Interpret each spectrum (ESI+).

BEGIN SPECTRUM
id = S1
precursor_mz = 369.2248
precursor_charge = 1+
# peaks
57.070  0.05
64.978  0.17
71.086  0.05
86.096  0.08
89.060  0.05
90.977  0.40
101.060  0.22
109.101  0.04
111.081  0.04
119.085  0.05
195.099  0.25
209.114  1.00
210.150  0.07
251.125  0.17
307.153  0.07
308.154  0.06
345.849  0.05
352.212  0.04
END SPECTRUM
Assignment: Small ions: 101.060 C5H9O2+, 86.096 C5H12N+, 71.086 C5H11+, 57.070 C4H9+. tR 282 s.

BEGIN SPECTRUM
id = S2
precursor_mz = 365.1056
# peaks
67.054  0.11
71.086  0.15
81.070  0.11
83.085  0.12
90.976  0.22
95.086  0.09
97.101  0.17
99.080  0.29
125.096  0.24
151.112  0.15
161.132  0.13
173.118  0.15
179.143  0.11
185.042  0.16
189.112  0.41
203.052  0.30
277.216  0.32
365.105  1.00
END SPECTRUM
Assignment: Losses from the precursor: C6H10O5 to 203.052, C6H12O6 to 185.042. Small ions: 161.132 C12H17+, 151.112 C10H15O+, 125.096 C8H13O+, 99.080 C6H11O+, 97.101 C7H13+, 95.086 C7H11+, 83.085 C6H11+, 81.070 C6H9+, 71.086 C5H11+, 67.054 C5H7+. tR 284 s.

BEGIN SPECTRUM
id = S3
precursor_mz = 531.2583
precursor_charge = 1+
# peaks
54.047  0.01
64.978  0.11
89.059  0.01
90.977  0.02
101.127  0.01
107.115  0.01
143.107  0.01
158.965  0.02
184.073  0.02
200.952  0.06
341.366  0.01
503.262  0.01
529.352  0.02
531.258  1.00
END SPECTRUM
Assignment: Losses from the precursor: CO to 503.262. Small ions: 143.107 C8H15O2+, 89.059 C4H9O2+. tR 284 s.

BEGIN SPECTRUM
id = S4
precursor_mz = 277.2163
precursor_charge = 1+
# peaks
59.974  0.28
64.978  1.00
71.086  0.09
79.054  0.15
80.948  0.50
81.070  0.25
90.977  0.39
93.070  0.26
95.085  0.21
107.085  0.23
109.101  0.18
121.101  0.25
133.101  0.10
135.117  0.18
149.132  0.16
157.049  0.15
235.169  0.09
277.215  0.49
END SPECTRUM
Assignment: Ion formula C18H29O2+; adduct and structure open. tR 287 s.

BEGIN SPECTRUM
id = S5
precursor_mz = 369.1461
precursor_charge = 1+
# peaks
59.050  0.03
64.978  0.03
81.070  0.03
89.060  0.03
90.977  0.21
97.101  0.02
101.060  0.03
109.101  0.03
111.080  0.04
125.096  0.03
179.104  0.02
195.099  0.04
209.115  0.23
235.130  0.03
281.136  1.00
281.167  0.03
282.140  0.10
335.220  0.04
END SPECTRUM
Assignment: Ion formula C20H26KO4+; adduct and structure open. This ion alone may not settle the call. Much of the strong signal is not assigned to this ion. tR 287 s.

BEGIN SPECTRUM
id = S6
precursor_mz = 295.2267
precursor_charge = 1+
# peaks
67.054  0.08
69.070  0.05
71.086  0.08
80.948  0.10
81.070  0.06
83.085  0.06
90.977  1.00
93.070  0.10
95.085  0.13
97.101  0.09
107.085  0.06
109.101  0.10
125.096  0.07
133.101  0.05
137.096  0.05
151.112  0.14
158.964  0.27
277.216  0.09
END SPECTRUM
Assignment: Likely formula C18H30O3 ([M+H]+, ion C18H31O3+). Much of the strong signal is not assigned to this ion. tR 290 s.

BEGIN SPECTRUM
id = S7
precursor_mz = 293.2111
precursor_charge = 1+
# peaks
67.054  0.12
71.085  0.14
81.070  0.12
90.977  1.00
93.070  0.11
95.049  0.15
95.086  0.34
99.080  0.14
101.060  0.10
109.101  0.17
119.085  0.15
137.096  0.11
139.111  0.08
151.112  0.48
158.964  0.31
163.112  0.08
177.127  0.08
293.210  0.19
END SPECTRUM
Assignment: Ion formula C18H29O3+; adduct and structure open. tR 290 s.
Assigned peaks: m/z 67.054 C5H7+; m/z 71.085 C5H11+; m/z 81.070 C6H9+; m/z 93.070 C7H9+; m/z 95.049 C6H7O+ (loss of C12H22O2); m/z 95.086 C7H11+ (loss of C11H18O3); m/z 99.080 C6H11O+ (loss of C12H18O2); m/z 101.060 C5H9O2+ (loss of C13H20O); m/z 109.101 C8H13+ (loss of C10H16O3); m/z 119.085 C9H11+ (loss of C9H18O3); m/z 137.096 C9H13O+ (loss of C9H16O2); m/z 139.111 C9H15O+ (loss of C9H14O2); m/z 151.112 C10H15O+ (loss of C8H14O2); m/z 163.112 C11H15O+ (loss of C7H14O2); m/z 177.127 C12H17O+ (loss of C6H12O2); m/z 293.210 precursor

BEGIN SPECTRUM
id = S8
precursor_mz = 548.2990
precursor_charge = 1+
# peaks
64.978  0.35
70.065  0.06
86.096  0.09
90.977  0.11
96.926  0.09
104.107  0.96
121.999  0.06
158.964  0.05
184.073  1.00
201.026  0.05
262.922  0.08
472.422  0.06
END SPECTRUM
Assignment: Small ions: 104.107 C5H14NO+, 86.096 C5H12N+, 70.065 C4H8N+. Often a marker: 104.107 (choline); isomers are possible. tR 293 s.

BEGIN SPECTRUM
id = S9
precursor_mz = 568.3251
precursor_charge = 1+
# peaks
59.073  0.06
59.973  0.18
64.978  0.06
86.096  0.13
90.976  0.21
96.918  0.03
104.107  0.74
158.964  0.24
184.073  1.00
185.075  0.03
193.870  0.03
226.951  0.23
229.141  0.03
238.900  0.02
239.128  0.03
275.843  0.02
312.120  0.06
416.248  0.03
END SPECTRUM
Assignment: Small ions: 104.107 C5H14NO+, 86.096 C5H12N+. Often a marker: 104.107 (choline); isomers are possible. tR 293 s.

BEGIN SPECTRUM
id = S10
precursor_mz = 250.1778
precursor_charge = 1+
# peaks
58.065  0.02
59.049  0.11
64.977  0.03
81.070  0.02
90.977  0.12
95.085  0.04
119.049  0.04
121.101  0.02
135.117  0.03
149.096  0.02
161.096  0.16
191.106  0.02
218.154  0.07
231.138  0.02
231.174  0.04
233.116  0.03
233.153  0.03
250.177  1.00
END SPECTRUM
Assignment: Small ions: 95.085 C7H11+, 81.070 C6H9+, 59.049 C3H7O+, 58.065 C3H8N+. tR 293 s.

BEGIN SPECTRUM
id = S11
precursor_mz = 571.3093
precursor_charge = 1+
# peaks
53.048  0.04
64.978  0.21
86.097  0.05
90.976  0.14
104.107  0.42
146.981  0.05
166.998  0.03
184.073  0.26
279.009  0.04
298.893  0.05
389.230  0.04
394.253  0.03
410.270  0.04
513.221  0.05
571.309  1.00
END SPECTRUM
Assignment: Small ions: 104.107 C5H14NO+, 86.097 C5H12N+. Often a marker: 104.107 (choline); isomers are possible. tR 295 s.

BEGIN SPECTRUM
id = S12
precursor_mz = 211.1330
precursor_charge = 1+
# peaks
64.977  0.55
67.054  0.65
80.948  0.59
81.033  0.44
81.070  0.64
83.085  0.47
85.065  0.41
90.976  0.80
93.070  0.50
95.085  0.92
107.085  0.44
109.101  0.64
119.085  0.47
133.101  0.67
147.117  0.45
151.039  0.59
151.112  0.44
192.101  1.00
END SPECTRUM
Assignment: Losses from the precursor: C2H4O2 to 151.112, CH2O2 + H2O to 147.117. Small ions: 147.117 C11H15+, 133.101 C10H13+, 119.085 C9H11+, 109.101 C8H13+, 107.085 C8H11+, 95.085 C7H11+, 93.070 C7H9+, 85.065 C5H9O+, 83.085 C6H11+, 81.070 C6H9+, 67.054 C5H7+. tR 296 s.

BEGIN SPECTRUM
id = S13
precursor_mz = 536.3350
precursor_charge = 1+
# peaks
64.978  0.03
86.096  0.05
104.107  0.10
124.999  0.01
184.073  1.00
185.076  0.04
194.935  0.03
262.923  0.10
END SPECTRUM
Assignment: Probably PC 18:1, C26H50NO8P, as [M+H]+. tR 298 s.
Assigned peaks: m/z 86.096 C5H12N+; m/z 104.107 C5H14NO+; m/z 184.073 C5H15NO4P+

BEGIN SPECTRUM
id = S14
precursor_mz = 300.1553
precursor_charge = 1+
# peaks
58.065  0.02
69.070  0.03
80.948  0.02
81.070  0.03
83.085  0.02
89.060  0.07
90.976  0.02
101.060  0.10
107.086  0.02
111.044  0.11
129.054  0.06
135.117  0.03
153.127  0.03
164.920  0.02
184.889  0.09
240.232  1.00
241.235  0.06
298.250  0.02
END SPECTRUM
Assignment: Small ions: 111.044 C6H7O2+, 101.060 C5H9O2+, 89.060 C4H9O2+. tR 299 s.

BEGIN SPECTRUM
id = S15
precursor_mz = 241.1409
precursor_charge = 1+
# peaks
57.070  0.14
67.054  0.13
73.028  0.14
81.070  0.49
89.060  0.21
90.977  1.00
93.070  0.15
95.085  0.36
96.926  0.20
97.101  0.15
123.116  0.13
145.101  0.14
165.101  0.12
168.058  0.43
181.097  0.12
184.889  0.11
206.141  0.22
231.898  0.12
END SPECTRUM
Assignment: Small ions: 97.101 C7H13+, 89.060 C4H9O2+, 73.028 C3H5O2+, 57.070 C4H9+. Often a marker: 89.060 (polyethylene glycol unit); isomers are possible. tR 301 s.

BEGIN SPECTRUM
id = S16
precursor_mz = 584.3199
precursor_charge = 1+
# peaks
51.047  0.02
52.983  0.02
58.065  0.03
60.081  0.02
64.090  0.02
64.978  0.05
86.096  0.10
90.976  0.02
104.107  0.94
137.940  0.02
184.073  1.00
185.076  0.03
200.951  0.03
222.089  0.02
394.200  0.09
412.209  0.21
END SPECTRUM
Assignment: Small ions: 104.107 C5H14NO+, 86.096 C5H12N+. Often a marker: 104.107 (choline); isomers are possible. Tentative formulas, best first: C33H46NO8+, score 0.40; C26H51NO11P+, score 0.28. tR 301 s.

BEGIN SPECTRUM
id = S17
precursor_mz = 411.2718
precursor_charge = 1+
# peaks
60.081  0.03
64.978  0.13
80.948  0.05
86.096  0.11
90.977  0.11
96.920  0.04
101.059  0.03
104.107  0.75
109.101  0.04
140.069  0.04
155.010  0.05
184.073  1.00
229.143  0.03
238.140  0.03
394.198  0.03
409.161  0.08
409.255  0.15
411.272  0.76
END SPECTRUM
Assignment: Small ions: 104.107 C5H14NO+, 86.096 C5H12N+. Often a marker: 104.107 (choline); isomers are possible. tR 304 s.

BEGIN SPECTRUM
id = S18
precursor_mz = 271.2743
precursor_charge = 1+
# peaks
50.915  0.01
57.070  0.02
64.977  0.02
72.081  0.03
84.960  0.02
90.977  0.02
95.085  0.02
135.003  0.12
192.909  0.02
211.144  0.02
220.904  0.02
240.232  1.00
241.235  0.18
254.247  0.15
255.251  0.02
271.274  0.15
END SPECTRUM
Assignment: Losses from the precursor: NH3 to 254.247, CH5N to 240.232. Tentative formulas, best first: C16H35N2O+, score 0.92. Top candidate: [M+H]+ of C16H34N2O. Under C16H35N2O+: fragment formulas: 254.247 C16H32NO+, 240.232 C15H30NO+. tR 304 s.

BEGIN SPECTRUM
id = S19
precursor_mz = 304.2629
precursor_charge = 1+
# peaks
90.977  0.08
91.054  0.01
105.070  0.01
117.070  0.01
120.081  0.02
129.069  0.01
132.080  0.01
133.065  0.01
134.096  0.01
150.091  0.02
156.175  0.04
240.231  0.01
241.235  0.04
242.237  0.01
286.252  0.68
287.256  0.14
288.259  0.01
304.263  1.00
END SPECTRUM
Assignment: [M+H]+ of C20H33NO; best candidate, uncertain: 2-benzyl-5-nonylpyrrolidin-3-ol, CCCCCCCCCC1CC(O)C(Cc2ccccc2)N1. tR 307 s.
Chance of each structure: 2-benzyl-5-nonylpyrrolidin-3-ol, CCCCCCCCCC1CC(O)C(Cc2ccccc2)N1 as [M+H]+: 0.51; 2-amino-1-phenyltetradecane-3,5-diol, CCCCCCCCCC(O)CC(O)C(N)Cc1ccccc1 as [M+H-H2O]+: 0.04; CCCCCCCCC=CCC(O)C(N)Cc1ccccc1 as [M+H]+ (in silico): 0.03; other: 0.42
Assigned peaks: m/z 156.175 C10H22N+ (loss of C10H12O); m/z 286.252 C20H32N+ (loss of H2O); m/z 304.263 precursor

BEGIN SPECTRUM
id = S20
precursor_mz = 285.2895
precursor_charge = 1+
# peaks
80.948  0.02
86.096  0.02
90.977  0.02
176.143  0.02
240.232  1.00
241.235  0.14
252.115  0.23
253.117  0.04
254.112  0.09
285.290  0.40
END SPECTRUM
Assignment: Likely formula C17H36N2O ([M+H]+, ion C17H37N2O+). tR 307 s.
Chance of each structure for C17H36N2O [M+H]+: N-[3-(Dimethylamino)propyl]dodecanamide, CCCCCCCCCCCC(=O)NCCCN(C)C: 0.44; N-[2-(dimethylamino)ethyl]tridecanamide, CCCCCCCCCCCCC(=O)NCCN(C)C: 0.08; N-[3-(ethylamino)propyl]dodecanamide, CCCCCCCCCCCC(=O)NCCCNCC: 0.04; other: 0.44
Assigned peaks: m/z 240.232 C15H30NO+ (loss of C2H7N); m/z 285.290 precursor

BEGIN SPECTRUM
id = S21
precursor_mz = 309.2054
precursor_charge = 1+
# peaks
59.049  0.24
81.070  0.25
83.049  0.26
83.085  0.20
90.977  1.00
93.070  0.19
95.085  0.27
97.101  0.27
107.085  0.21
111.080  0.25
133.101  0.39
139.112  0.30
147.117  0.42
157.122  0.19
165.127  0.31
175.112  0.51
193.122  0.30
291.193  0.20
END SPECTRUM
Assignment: Tentative composition C18H29O4+. tR 309 s.
Chance of each structure for C18H28O4 [M+H]+: CC(C)CC1C(=O)OC2OC3(C)CCC4C(C)CCC1C24O3: 0.34; CCCCC1C(=O)OC2OC3(C)CCC4C(C)CCC1C24O3: 0.24; CC1=C(CCCO)OC2OC3(C)CCC4C(C)CCC1C24O3: 0.03; other: 0.39
Assigned peaks: m/z 59.049 C3H7O+; m/z 81.070 C6H9+; m/z 83.049 C5H7O+; m/z 83.085 C6H11+; m/z 93.070 C7H9+; m/z 95.085 C7H11+; m/z 97.101 C7H13+; m/z 107.085 C8H11+; m/z 111.080 C7H11O+ (loss of C11H18O3); m/z 133.101 C10H13+ (loss of C8H16O4); m/z 139.112 C9H15O+ (loss of C9H14O3); m/z 147.117 C11H15+ (loss of C7H14O4); m/z 157.122 C9H17O2+ (loss of C9H12O2); m/z 165.127 C11H17O+ (loss of C7H12O3); m/z 175.112 C12H15O+ (loss of C6H14O3); m/z 193.122 C12H17O2+ (loss of C6H12O2)

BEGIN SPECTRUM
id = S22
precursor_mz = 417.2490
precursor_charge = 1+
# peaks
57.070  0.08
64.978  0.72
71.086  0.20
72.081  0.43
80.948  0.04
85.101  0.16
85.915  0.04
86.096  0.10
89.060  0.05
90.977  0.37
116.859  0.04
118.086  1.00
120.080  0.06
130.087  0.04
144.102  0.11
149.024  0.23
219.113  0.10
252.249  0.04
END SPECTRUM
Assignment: Small ions: 144.102 C7H14NO2+, 120.080 C8H10N+, 118.086 C5H12NO2+, 89.060 C4H9O2+, 86.096 C5H12N+, 85.101 C6H13+, 72.081 C4H10N+, 71.086 C5H11+, 57.070 C4H9+. tR 309 s.

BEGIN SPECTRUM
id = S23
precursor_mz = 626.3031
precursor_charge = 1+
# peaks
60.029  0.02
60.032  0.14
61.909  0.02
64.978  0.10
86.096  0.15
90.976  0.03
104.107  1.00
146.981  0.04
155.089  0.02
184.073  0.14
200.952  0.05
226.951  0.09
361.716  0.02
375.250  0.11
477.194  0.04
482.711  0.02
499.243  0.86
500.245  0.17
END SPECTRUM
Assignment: Small ions: 104.107 C5H14NO+, 86.096 C5H12N+. Often a marker: 104.107 (choline); isomers are possible. tR 315 s.

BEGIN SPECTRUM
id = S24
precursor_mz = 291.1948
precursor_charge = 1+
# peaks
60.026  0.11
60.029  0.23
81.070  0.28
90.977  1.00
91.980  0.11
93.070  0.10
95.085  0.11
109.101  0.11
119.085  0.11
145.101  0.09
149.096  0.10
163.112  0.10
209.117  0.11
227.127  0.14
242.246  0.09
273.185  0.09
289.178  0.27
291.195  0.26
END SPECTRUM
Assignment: Ion formula C18H27O3+; adduct and structure open. tR 317 s.

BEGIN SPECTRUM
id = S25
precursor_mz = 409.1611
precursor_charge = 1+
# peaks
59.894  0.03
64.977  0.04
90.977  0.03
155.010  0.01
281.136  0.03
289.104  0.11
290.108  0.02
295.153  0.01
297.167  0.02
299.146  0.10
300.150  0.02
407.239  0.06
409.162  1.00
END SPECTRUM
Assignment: Tentative composition C22H26NaO6+. tR 317 s.

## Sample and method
Organisms in the study include: Aspergillus, Cladosporium
Mass spectrometer: Q Exactive Plus
Preparation in this study: Fungal cultures extracted with chloroform:methanol; LC-MS/MS on a Q Exactive Plus.
Method: Q Exactive Plus
Extract: chloroform:methanol
Study: Molecular Networking of coculture Aspergillus spp. NCA257, NCA276 and Cladosporium sp. NCA273
